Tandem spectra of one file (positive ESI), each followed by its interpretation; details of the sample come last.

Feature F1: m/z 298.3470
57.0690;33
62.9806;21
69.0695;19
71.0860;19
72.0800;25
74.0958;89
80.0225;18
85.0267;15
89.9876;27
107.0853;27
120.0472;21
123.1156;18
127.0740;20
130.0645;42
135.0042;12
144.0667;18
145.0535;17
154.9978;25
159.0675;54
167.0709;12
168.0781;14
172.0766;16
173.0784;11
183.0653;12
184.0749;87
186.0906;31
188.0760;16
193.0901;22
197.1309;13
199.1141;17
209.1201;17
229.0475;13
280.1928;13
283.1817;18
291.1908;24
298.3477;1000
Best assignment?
Low-mass fragments fit 71.0860 C5H11+, 69.0695 C5H9+. No confident formula. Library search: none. RT 1047 s.

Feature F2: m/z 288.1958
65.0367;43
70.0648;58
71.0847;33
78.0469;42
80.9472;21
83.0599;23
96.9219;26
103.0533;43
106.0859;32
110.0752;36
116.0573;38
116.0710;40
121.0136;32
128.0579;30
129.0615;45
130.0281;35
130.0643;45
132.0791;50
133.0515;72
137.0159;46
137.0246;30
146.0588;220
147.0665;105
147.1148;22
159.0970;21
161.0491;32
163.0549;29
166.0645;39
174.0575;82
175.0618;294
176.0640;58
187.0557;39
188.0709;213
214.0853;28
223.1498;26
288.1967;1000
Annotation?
Composition C18H26NO2+; not identified further. RT 1048 s.

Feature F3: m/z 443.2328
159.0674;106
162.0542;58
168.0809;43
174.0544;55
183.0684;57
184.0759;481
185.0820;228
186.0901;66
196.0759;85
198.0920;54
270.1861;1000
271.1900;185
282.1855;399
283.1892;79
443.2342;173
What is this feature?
Formula candidates: C20H35N4O5S+, score 0.16. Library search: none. RT 1048 s.

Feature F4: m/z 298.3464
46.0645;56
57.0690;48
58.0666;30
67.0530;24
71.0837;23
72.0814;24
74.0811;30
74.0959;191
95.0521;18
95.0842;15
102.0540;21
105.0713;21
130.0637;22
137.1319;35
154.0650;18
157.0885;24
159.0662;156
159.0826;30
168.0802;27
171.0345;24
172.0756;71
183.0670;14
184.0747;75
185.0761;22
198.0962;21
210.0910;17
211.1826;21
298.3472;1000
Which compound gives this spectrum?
Low-mass fragments fit 74.0959 C4H12N+, 72.0814 C4H10N+. No confident formula. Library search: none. RT 1048 s.

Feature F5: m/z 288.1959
56.9640;51
70.0658;44 C4H8N+
85.0651;45 C5H9O+
90.9771;23
95.0613;38
104.0486;42 C7H6N+
110.0719;45
116.0566;19
116.0739;45
118.0668;38
128.0484;35
129.0703;25 C10H9+
130.0676;40
132.0807;39 C9H10N+
146.0608;309 C9H8NO+
147.0687;256 C9H9NO+•
149.0757;23
149.1321;50 C11H17+
159.0692;19
161.0430;42
162.0631;42
162.0783;17
167.0755;21
172.1086;57
175.0635;369 C10H9NO2+•
176.0635;52
186.8329;21
187.0628;27
188.0718;174
202.0857;51 C12H12NO2+ (C6H14 lost)
204.1037;17
227.1973;27
228.0880;32
252.1564;50
288.1963;1000 C18H26NO2+ (precursor)
Annotation?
Composition C18H26NO2+; not identified further. A better scan would help confirm this. RT 1048 s.

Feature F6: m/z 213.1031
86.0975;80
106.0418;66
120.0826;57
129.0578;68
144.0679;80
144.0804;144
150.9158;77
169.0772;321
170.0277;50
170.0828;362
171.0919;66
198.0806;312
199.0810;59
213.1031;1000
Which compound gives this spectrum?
Composition C13H13N2O+; not identified further. A better scan would help confirm this. RT 1048 s.

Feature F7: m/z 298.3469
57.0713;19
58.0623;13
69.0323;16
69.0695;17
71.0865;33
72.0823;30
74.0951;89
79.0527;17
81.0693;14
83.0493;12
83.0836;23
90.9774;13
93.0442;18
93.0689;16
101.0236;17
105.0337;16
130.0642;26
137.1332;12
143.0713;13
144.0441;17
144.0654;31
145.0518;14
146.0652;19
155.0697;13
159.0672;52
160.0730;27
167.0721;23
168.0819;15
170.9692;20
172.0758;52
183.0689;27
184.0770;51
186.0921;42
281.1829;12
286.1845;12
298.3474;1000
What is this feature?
Low-mass fragments fit 93.0442 C5H5N2+, 83.0493 C5H7O+, 81.0693 C6H9+, 69.0695 C5H9+. No confident formula. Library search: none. RT 1049 s.

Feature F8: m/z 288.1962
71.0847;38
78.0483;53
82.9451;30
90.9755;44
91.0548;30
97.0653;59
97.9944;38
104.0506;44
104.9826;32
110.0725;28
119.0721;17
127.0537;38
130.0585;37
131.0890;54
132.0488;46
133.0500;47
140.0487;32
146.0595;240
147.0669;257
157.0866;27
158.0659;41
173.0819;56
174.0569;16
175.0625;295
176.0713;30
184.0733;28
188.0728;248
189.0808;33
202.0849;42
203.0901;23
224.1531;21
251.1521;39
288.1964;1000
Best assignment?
Composition C18H26NO2+; not identified further. A better scan would help confirm this. RT 1049 s.

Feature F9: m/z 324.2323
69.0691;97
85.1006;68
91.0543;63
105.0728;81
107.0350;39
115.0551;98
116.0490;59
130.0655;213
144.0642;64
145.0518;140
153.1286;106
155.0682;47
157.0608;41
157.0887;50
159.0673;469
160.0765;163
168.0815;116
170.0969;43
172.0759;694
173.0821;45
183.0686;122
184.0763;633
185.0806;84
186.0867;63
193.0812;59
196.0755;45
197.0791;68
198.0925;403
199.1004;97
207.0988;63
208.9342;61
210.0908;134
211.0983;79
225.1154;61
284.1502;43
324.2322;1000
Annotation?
Low-mass fragments fit 170.0969 C12H12N+, 168.0815 C12H10N+, 130.0655 C9H8N+, 116.0490 C8H6N+, 107.0350 C4H3N4+, 91.0543 C7H7+, 85.1006 C6H13+. Often a marker: 130.0655 (indole methylene); isomers are possible. No confident formula. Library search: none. RT 1049 s.

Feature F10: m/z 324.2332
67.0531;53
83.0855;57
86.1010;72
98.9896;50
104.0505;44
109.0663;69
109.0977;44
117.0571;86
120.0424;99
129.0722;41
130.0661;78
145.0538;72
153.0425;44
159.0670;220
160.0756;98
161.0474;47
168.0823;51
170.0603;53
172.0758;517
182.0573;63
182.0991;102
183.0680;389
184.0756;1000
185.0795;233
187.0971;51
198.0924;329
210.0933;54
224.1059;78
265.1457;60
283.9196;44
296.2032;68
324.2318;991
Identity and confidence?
Low-mass fragments fit 83.0855 C6H11+. Formula candidates: C22H30NO+, score 0.28. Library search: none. RT 1049 s.

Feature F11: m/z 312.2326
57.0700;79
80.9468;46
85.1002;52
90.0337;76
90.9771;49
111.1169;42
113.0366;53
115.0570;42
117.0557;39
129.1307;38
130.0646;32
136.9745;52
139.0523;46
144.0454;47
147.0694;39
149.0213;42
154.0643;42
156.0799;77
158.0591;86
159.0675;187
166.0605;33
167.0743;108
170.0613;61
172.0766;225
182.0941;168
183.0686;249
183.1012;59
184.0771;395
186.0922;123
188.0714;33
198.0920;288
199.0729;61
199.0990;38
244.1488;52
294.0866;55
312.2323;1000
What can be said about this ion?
Low-mass fragments fit 130.0646 C9H8N+, 111.1169 C8H15+, 90.0337 C6H4N+, 57.0700 C4H9+. No confident formula. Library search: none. RT 1053 s.

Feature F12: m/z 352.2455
59.0317;95
81.0181;1000 CH5O4+
94.0277;131
96.0359;89
99.0627;177
101.0425;157
108.0411;433 C4H7NNaO+
113.0793;154
117.9938;98
118.9189;46
118.9999;95
136.0729;82 C6H11NNaO+
137.0821;125
144.0820;121
150.0895;380 C7H13NNaO+
151.0868;66
156.9551;128
161.1313;82
165.1126;177 C7H17O4+
190.0857;102
191.0858;89
194.1152;262 C9H17NNaO2+
210.1082;187
210.1232;46
211.1129;82
213.1141;131
222.1423;121
223.1519;125
272.9770;82
313.2960;52
What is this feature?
Ion C18H35NNaO4+, likely [M+Na]+ of C18H35NO4; structure open. A better scan would help confirm this. RT 1053 s.
Possible structures for C18H35NO4 [M+Na]+ (probability): CCCCCCCCC1OOC(CCCCCCCC(N)=O)O1 (in silico) (0.14); other (0.86)

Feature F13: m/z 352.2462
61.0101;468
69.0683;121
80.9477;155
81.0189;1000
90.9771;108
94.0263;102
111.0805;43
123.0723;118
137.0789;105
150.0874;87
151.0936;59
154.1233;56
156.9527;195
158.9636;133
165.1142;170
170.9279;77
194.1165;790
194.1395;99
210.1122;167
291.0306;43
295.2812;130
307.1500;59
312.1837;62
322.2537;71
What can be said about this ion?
Tentative composition C18H35NNaO4+. A better scan would help confirm this. RT 1053 s.

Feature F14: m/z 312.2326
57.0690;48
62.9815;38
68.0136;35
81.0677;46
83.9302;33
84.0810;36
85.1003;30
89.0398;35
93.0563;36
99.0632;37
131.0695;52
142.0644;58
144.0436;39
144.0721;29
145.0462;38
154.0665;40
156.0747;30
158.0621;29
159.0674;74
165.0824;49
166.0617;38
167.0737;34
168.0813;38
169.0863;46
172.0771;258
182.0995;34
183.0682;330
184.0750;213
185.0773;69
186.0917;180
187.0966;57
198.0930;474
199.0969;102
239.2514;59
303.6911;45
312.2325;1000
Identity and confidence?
Low-mass fragments fit 168.0813 C12H10N+, 84.0810 C5H10N+, 68.0136 C3H2NO+. No confident formula. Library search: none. RT 1054 s.

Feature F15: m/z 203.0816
77.0380;91 C6H5+
80.0494;88 C5H6N+
92.0494;116 C6H6N+
105.0445;146 C6H5N2+ (C5H6O2 lost)
116.0510;113
127.0434;135
127.0863;119
128.0485;88
129.0441;113 C8H5N2+ (C3H6O2 lost)
130.0642;144 C9H8N+ (C2H3NO2 lost)
131.0704;47
140.0471;110
157.0727;66
162.0991;135
167.0616;52
176.0885;102
184.0635;55
185.0706;1000 C11H9N2O+ (H2O lost)
186.0748;83
203.0833;69 C11H11N2O2+ (precursor)
Best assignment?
Tentatively Vasicinone, O=c1c2ccccc2nc2n1CCC2O (C11H10N2O2, [M+H]+). Likely class: Diazanaphthalenes. RT 1054 s.
Possible structures for C11H10N2O2 [M+H]+ (probability): Vasicinone, O=c1c2ccccc2nc2n1CCC2O (0.64); other (0.36)

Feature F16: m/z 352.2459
81.0178;1000 CH5O4+
94.0261;283 C3H5NNaO+
95.0353;52
108.0422;97 C4H7NNaO+
122.0575;68 C5H9NNaO+
123.0648;51 C4H11O4+
136.0729;40 C6H11NNaO+
150.0895;154 C7H13NNaO+
165.1121;152 C7H17O4+
194.1156;553 C9H17NNaO2+
195.1180;83
210.1090;112
Best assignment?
Ion C18H35NNaO4+, likely [M+Na]+ of C18H35NO4; structure open. RT 1055 s.
Possible structures for C18H35NO4 [M+Na]+ (probability): CCCCCCCCC1OOC(CCCCCCCC(N)=O)O1 (in silico) (0.19); other (0.81)

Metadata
Organism or sample type: Pseudomonas aeruginosa
Instrument: timsTOF Pro
Study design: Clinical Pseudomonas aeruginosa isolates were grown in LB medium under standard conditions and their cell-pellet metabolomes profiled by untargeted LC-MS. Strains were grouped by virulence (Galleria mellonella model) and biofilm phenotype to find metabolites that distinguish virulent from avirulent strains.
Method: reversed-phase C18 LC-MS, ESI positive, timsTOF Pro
Strain: isolate F2030
Time: grown to OD600 about 2
Medium: LB medium
Extract: methanol
Material: bacterial cell pellet
Dataset: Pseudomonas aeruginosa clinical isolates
